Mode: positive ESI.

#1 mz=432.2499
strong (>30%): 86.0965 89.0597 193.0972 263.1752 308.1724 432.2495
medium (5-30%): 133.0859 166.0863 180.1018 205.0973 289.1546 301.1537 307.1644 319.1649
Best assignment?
Candidate ion formulas, none certain: C23H34N3O5+ (97% of fragment height). By mass alone: 89.0597 C4H9O2+, 86.0965 C5H12N+. Commonly read as 89.0597 (polyethylene glycol unit), 86.0965 (leucine or isoleucine immonium), though other structures fit. tR 3.5 min.

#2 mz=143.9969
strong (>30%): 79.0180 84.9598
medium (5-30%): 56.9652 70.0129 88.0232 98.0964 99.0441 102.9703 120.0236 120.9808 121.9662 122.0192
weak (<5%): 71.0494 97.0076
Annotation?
Reads as inorganic or metal-containing ion. A better scan would help confirm this. tR 3.5 min.

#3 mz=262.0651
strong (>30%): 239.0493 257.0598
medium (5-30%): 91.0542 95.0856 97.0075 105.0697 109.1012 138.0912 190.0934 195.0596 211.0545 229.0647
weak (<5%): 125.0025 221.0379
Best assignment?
By mass alone: 105.0697 C8H9+, 91.0542 C7H7+. Commonly read as 91.0542 (benzyl or tropylium), though other structures fit. tR 3.5 min.

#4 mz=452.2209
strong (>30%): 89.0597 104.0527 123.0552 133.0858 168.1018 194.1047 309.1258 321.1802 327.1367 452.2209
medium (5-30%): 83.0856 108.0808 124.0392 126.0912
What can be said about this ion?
Candidate ion formulas, none certain: C22H34N3O5S+ (100% of fragment height). By mass alone: 108.0808 C7H10N+, 89.0597 C4H9O2+, 83.0856 C6H11+. Commonly read as 89.0597 (polyethylene glycol unit), though other structures fit. tR 3.6 min.

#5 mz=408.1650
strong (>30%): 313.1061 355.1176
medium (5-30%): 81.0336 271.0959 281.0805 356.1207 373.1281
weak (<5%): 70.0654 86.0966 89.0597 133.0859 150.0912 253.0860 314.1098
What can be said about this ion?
[M+NH4]+ of C20H22O8; best candidate, uncertain: COc1cc(CCC(=O)O)cc(-c2cc(CCC(=O)O)cc(OC)c2O)c1O. Class: Phenylpropanoic acids. tR 3.6 min.
Chance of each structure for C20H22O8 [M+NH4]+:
COc1cc(CCC(=O)O)cc(-c2cc(CCC(=O)O)cc(OC)c2O)c1O: 0.62
something else: 0.38
Peak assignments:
m/z 81.0336 C5H5O+
m/z 89.0597 C4H9O2+
m/z 271.0959 C16H15O4+ (loss of C4H11NO4)
m/z 281.0805 C17H13O4+ (loss of C3H13NO4)
m/z 313.1061 C18H17O5+ (loss of C2H9NO3)
m/z 355.1176 C20H19O6+ (loss of 2 H2O + NH3)
m/z 373.1281 C20H21O7+ (loss of H2O + NH3)

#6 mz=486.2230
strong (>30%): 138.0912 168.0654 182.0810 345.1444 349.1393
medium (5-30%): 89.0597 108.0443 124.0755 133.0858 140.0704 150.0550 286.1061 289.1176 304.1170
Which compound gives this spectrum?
Candidate ion formulas, none certain: C25H32N3O7+ (98% of fragment height). By mass alone: 89.0597 C4H9O2+. Commonly read as 89.0597 (polyethylene glycol unit), though other structures fit. tR 3.6 min.

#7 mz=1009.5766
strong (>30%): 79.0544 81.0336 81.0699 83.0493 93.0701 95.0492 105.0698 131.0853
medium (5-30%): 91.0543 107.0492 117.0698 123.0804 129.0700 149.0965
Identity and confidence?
[M+Na]+ of C44H90O23; best candidate, uncertain: OCCOCCOCCOCCOCCOCCOCCOCCOCCOCCOCCOCCOCCOCCOCCOCCOCCOCCOCCOCCOCCOCCO. This ion alone may not settle the call. tR 3.6 min.
Peak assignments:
m/z 79.0544 C6H7+
m/z 81.0336 C5H5O+
m/z 81.0699 C6H9+
m/z 83.0493 C5H7O+
m/z 91.0543 C7H7+
m/z 93.0701 C7H9+
m/z 95.0492 C6H7O+
m/z 105.0698 C8H9+
m/z 107.0492 C7H7O+
m/z 117.0698 C9H9+
m/z 123.0804 C8H11O+
m/z 129.0700 C10H9+
m/z 131.0853 C10H11+
m/z 149.0965 C10H13O+

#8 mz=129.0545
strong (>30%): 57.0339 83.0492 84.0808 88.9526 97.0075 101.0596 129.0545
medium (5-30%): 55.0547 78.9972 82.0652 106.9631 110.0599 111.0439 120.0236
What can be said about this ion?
Neutral losses: H2O to 111.0439, CO to 101.0596, CH2O2 to 83.0492, C2H2O3 to 55.0547. By mass alone: 83.0492 C5H7O+, 57.0339 C3H5O+, 55.0547 C4H7+. tR 3.6 min.

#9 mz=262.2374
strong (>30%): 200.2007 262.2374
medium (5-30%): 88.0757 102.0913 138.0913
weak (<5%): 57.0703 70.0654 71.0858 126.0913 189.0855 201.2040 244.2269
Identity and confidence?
Likely 2-[2-(2-hydroxyethoxy)ethyl-octylamino]ethanol, CCCCCCCCN(CCO)CCOCCO (C14H31NO3, [M+H]+). Class: Organonitrogen compounds. tR 3.7 min.
Chance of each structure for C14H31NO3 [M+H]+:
2-[2-(2-hydroxyethoxy)ethyl-octylamino]ethanol, CCCCCCCCN(CCO)CCOCCO: 0.70
something else: 0.30
Peak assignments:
m/z 70.0654 C4H8N+ (loss of C10H24O3)
m/z 88.0757 C4H10NO+ (loss of C10H22O2)
m/z 102.0913 C5H12NO+ (loss of C9H20O2)
m/z 126.0913 C7H12NO+ (loss of C7H20O2)
m/z 200.2007 C12H26NO+ (loss of C2H6O2)
m/z 244.2269 C14H30NO2+ (loss of H2O)
m/z 262.2374 C14H32NO3+ precursor

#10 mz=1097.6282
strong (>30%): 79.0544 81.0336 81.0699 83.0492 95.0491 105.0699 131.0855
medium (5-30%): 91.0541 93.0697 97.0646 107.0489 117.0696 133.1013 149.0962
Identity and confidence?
[M+Na]+ of C48H98O25; best candidate, uncertain: OCCOCCOCCOCCOCCOCCOCCOCCOCCOCCOCCOCCOCCOCCOCCOCCOCCOCCOCCOCCOCCOCCOCCOCCO. This ion alone may not settle the call. tR 3.7 min.
Peak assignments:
m/z 79.0544 C6H7+
m/z 81.0336 C5H5O+
m/z 81.0699 C6H9+
m/z 83.0492 C5H7O+
m/z 91.0541 C7H7+
m/z 93.0697 C7H9+
m/z 95.0491 C6H7O+
m/z 97.0646 C6H9O+
m/z 105.0699 C8H9+
m/z 107.0489 C7H7O+
m/z 117.0696 C9H9+
m/z 131.0855 C10H11+
m/z 149.0962 C10H13O+

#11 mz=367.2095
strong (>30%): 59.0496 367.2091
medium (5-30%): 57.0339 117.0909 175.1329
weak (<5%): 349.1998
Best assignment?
Ion C18H32NaO6+, likely [M+Na]+ of C18H32O6; structure open. tR 3.8 min.
Peak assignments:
m/z 57.0339 C3H5O+
m/z 59.0496 C3H7O+
m/z 117.0909 C6H13O2+
m/z 175.1329 C9H19O3+ (loss of C9H13NaO3)
m/z 367.2091 C18H32NaO6+ precursor

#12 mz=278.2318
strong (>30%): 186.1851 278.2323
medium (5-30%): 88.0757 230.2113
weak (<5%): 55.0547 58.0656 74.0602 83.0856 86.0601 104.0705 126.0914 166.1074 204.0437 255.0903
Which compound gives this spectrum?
Ion C14H32NO4+, likely [M+H]+ of C14H31NO4; structure open. Class: Organonitrogen compounds. tR 3.8 min.
Chance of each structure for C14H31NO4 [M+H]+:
CCCCCCCC[N+]([O-])(CCO)CCOCCO (in silico): 0.18
3-[2,3-dihydroxypropyl(octyl)amino]propane-1,2-diol, CCCCCCCCN(CC(O)CO)CC(O)CO: 0.04
something else: 0.78
Peak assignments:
m/z 55.0547 C4H7+
m/z 58.0656 C3H8N+
m/z 74.0602 C3H8NO+
m/z 83.0856 C6H11+ (loss of C8H21NO4)
m/z 86.0601 C4H8NO+ (loss of C10H24O3)
m/z 88.0757 C4H10NO+ (loss of C10H22O3)
m/z 104.0705 C4H10NO2+ (loss of C10H22O2)
m/z 126.0914 C7H12NO+ (loss of C7H20O3)
m/z 166.1074 C6H16NO4+ (loss of C8H16)
m/z 186.1851 C11H24NO+ (loss of C3H8O3)
m/z 230.2113 C13H28NO2+ (loss of CH4O2)
m/z 278.2323 C14H32NO4+ precursor

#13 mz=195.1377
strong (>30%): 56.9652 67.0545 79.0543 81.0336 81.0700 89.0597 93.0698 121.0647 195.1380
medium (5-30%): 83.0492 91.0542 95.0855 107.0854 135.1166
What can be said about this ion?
Ion C12H19O2+, likely [M+H]+ of C12H18O2; structure open. tR 3.8 min.
Peak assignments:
m/z 67.0545 C5H7+ (loss of C7H12O2)
m/z 79.0543 C6H7+ (loss of C6H12O2)
m/z 81.0336 C5H5O+ (loss of C7H14O)
m/z 81.0700 C6H9+ (loss of C6H10O2)
m/z 83.0492 C5H7O+ (loss of C7H12O)
m/z 91.0542 C7H7+ (loss of C5H12O2)
m/z 93.0698 C7H9+ (loss of C5H10O2)
m/z 95.0855 C7H11+ (loss of C5H8O2)
m/z 107.0854 C8H11+ (loss of C4H8O2)
m/z 121.0647 C8H9O+ (loss of C4H10O)
m/z 135.1166 C10H15+ (loss of C2H4O2)
m/z 195.1380 C12H19O2+ precursor

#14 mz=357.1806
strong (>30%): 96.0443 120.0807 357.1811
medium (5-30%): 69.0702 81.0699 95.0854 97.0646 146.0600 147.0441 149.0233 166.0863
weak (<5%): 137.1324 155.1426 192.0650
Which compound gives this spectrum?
Ion C20H25N2O4+, likely [M+H]+ of C20H24N2O4; structure open. Class: Carboxylic acids and derivatives. tR 3.8 min.
Peak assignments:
m/z 69.0702 C5H9+
m/z 81.0699 C6H9+
m/z 95.0854 C7H11+
m/z 96.0443 C5H6NO+
m/z 97.0646 C6H9O+
m/z 120.0807 C8H10N+
m/z 137.1324 C10H17+
m/z 146.0600 C9H8NO+
m/z 147.0441 C9H7O2+
m/z 149.0233 C8H5O3+
m/z 155.1426 C10H19O+
m/z 166.0863 C9H12NO2+ (loss of C11H13NO2)
m/z 192.0650 C10H10NO3+ (loss of C10H15NO)
m/z 357.1811 C20H25N2O4+ precursor

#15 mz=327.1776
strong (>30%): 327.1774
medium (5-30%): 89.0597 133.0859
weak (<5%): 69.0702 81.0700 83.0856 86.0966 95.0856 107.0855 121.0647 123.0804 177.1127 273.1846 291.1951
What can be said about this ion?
Ion C15H28NaO6+, likely [M+Na]+ of C15H28O6; structure open. tR 3.9 min.
Peak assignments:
m/z 69.0702 C5H9+
m/z 81.0700 C6H9+
m/z 83.0856 C6H11+
m/z 89.0597 C4H9O2+
m/z 95.0856 C7H11+
m/z 107.0855 C8H11+
m/z 121.0647 C8H9O+
m/z 123.0804 C8H11O+
m/z 177.1127 C8H17O4+ (loss of C7H11NaO2)
m/z 327.1774 C15H28NaO6+ precursor

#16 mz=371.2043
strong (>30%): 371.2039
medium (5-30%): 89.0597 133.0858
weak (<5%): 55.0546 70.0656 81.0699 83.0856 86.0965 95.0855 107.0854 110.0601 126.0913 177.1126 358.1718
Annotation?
By mass alone: 126.0913 C7H12NO+, 110.0601 C6H8NO+, 107.0854 C8H11+, 95.0855 C7H11+, 89.0597 C4H9O2+, 86.0965 C5H12N+, 83.0856 C6H11+, 81.0699 C6H9+, 70.0656 C4H8N+, 55.0546 C4H7+. Commonly read as 89.0597 (polyethylene glycol unit), 86.0965 (leucine or isoleucine immonium), though other structures fit. tR 3.9 min.

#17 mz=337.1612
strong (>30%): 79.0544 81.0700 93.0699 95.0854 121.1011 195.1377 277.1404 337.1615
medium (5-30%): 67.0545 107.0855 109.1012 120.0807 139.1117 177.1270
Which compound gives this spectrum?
Neutral losses: C2H4O2 to 277.1404. By mass alone: 121.1011 C9H13+, 120.0807 C8H10N+, 109.1012 C8H13+, 107.0855 C8H11+, 95.0854 C7H11+, 93.0699 C7H9+, 81.0700 C6H9+, 79.0544 C6H7+, 67.0545 C5H7+. Commonly read as 120.0807 (phenylalanine immonium), though other structures fit. tR 4.0 min.

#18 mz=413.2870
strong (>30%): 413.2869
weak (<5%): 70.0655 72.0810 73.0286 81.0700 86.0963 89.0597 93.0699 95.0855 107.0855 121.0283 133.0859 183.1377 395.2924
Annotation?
Tentative composition C26H38NO3+. What was isolated is the M+1 isotope of that ion. tR 4.0 min.

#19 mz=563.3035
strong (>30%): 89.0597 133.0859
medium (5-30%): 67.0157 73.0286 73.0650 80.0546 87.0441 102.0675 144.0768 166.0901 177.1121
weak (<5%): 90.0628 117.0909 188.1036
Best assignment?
By mass alone: 89.0597 C4H9O2+, 87.0441 C4H7O2+, 73.0650 C4H9O+, 73.0286 C3H5O2+. Commonly read as 89.0597 (polyethylene glycol unit), though other structures fit. tR 4.0 min.

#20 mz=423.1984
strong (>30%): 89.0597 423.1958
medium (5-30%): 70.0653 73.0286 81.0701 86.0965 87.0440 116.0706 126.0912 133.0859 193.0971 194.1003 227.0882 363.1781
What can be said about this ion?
Neutral losses: C2H4O2 to 363.1781. By mass alone: 116.0706 C5H10NO2+, 89.0597 C4H9O2+, 87.0440 C4H7O2+, 86.0965 C5H12N+, 81.0701 C6H9+, 73.0286 C3H5O2+, 70.0653 C4H8N+. Commonly read as 89.0597 (polyethylene glycol unit), 86.0965 (leucine or isoleucine immonium), 70.0653 (proline immonium), though other structures fit. tR 4.0 min.

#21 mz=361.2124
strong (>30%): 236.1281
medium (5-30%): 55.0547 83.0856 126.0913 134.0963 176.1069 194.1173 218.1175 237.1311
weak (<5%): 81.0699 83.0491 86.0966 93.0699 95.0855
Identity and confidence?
Tentative composition C20H29N2O4+. This ion alone may not settle the call. tR 4.0 min.
Peak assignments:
m/z 55.0547 C4H7+
m/z 83.0856 C6H11+
m/z 126.0913 C7H12NO+
m/z 134.0963 C9H12N+
m/z 176.1069 C11H14NO+ (loss of C9H15NO3)
m/z 194.1173 C11H16NO2+ (loss of C9H13NO2)
m/z 218.1175 C13H16NO2+ (loss of C7H13NO2)
m/z 236.1281 C13H18NO3+ (loss of C7H11NO)

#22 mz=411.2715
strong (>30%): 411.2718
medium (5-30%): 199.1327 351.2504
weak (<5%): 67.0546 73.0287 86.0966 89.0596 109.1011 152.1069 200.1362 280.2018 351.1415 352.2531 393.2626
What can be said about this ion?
Neutral losses: C2H4O2 to 351.2504. By mass alone: 109.1011 C8H13+, 89.0596 C4H9O2+, 73.0287 C3H5O2+. tR 4.0 min.

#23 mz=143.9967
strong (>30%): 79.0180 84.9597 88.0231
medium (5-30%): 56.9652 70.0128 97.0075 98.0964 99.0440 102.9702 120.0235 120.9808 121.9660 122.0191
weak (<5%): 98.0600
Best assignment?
Reads as inorganic or metal-containing ion. A better scan would help confirm this. tR 4.1 min.

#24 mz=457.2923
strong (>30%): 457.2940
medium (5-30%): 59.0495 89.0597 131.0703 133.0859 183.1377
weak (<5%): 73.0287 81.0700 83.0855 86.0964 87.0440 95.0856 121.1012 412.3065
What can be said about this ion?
By mass alone: 131.0703 C6H11O3+, 121.1012 C9H13+, 95.0856 C7H11+, 89.0597 C4H9O2+, 87.0440 C4H7O2+, 86.0964 C5H12N+, 83.0855 C6H11+, 81.0700 C6H9+, 73.0287 C3H5O2+, 59.0495 C3H7O+. Commonly read as 89.0597 (polyethylene glycol unit), 86.0964 (leucine or isoleucine immonium), though other structures fit. tR 4.1 min.

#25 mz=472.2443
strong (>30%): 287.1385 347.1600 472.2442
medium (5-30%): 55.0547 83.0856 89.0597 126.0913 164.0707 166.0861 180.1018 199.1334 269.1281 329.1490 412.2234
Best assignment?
Tentative composition C25H34N3O6+. tR 4.1 min.
Peak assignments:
m/z 55.0547 C4H7+
m/z 83.0856 C6H11+
m/z 126.0913 C7H12NO+
m/z 164.0707 C9H10NO2+
m/z 166.0861 C9H12NO2+
m/z 180.1018 C10H14NO2+
m/z 199.1334 C11H19O3+
m/z 269.1281 C16H17N2O2+
m/z 287.1385 C16H19N2O3+ (loss of C9H15NO3)
m/z 329.1490 C18H21N2O4+ (loss of C7H13NO2)
m/z 347.1600 C18H23N2O5+ (loss of C7H11NO)
m/z 412.2234 C23H30N3O4+ (loss of C2H4O2)
m/z 472.2442 C25H34N3O6+ precursor

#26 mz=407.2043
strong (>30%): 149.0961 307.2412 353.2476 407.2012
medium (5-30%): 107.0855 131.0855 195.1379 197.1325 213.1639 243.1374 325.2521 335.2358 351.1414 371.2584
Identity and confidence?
Ion C20H32NaO7+, likely [M+Na]+ of C20H32O7; structure open. tR 4.1 min.
Peak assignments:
m/z 107.0855 C8H11+
m/z 131.0855 C10H11+
m/z 149.0961 C10H13O+
m/z 195.1379 C12H19O2+
m/z 197.1325 C15H17+
m/z 213.1639 C16H21+ (loss of C4H11NaO7)
m/z 351.1414 C16H24NaO7+ (loss of C4H8)
m/z 407.2012 C20H32NaO7+ precursor

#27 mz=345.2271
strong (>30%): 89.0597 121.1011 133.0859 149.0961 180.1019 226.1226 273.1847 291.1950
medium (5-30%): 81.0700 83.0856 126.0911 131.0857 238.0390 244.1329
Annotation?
Neutral losses: 3 H2O to 291.1950. By mass alone: 131.0857 C10H11+, 121.1011 C9H13+, 89.0597 C4H9O2+, 83.0856 C6H11+, 81.0700 C6H9+. Commonly read as 89.0597 (polyethylene glycol unit), though other structures fit. tR 4.1 min.

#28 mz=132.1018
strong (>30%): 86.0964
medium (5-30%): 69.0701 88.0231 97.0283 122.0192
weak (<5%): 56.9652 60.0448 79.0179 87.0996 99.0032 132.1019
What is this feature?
Tentatively Leucine, CC(C)CC(N)C(=O)O or a related isomer (C6H13NO2, [M+H]+). Class: Carboxylic acids and derivatives. tR 4.1 min.
Chance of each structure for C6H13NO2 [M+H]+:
Leucine, CC(C)CC(N)C(=O)O: 0.50
Isoleucine, CCC(C)C(N)C(=O)O: 0.08
Norleucine, CCCCC(N)C(=O)O: 0.03
something else: 0.39
Peak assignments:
m/z 69.0701 C5H9+ (loss of CH5NO2)
m/z 86.0964 C5H12N+ (loss of CH2O2)
m/z 132.1019 C6H14NO2+ precursor

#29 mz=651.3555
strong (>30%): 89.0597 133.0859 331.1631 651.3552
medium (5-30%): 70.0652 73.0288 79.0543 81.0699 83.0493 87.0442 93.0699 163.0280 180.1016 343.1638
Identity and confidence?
By mass alone: 93.0699 C7H9+, 89.0597 C4H9O2+, 87.0442 C4H7O2+, 83.0493 C5H7O+, 81.0699 C6H9+, 79.0543 C6H7+, 73.0288 C3H5O2+, 70.0652 C4H8N+. Commonly read as 89.0597 (polyethylene glycol unit), though other structures fit. tR 4.1 min.

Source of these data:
Source: Homo sapiens
Acquired on: Q Exactive
Study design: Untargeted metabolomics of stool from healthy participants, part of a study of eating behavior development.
Extract: ethanol-water (9:1)
Method: C18 RP-UHPLC, Q Exactive, positive mode
Material: stool
Clinical group: healthy
Project: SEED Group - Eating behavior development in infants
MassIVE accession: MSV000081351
